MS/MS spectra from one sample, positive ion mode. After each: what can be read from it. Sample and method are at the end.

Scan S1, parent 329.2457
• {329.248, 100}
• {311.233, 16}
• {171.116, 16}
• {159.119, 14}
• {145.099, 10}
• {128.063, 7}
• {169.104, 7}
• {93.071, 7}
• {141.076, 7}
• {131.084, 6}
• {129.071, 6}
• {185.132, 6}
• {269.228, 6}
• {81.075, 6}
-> Best ion formula, uncertain: C22H33O2+. The call may need more than this one scan. Elutes at 0.9 min.

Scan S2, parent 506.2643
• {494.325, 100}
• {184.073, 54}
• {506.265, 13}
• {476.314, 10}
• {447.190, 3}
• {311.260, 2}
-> Best ion formula, uncertain: C22H46KNO7P+. This ion alone may not settle the call. Much of the strong signal is not assigned to this ion. Elutes at 1.1 min.

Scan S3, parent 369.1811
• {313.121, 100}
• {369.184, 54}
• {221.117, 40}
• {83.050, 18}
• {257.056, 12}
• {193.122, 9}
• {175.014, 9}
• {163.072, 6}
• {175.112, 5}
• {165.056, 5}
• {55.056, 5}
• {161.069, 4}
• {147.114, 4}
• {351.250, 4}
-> Best ion formula, uncertain: C21H25N2O4+. Elutes at 0.8 min.
Peak formulas, by exact mass: m/z 83.050 C5H7O+; m/z 163.072 C5H11N2O4+; m/z 175.112 C12H15O+ (C9H10N2O3 lost); m/z 193.122 C12H17O2+ (C9H8N2O2 lost); m/z 221.117 C13H17O3+ (C8H8N2O lost); m/z 257.056 C13H9N2O4+ (C8H16 lost); m/z 313.121 C17H17N2O4+ (C4H8 lost); m/z 369.184 precursor

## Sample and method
Sample origin: Mus musculus
Run details: method: QTOF positive mode; treatment: Mediterranean diet (maternal); material: plasma; time: 10.1 months of age
Dataset: Metabolomics Workbench ST000779 - GNPS - Lipidomics pilot project for mice exposure to bisphenol A and high fat diets
Tags: Metabolomics Workbench, ST000779, MS analysis
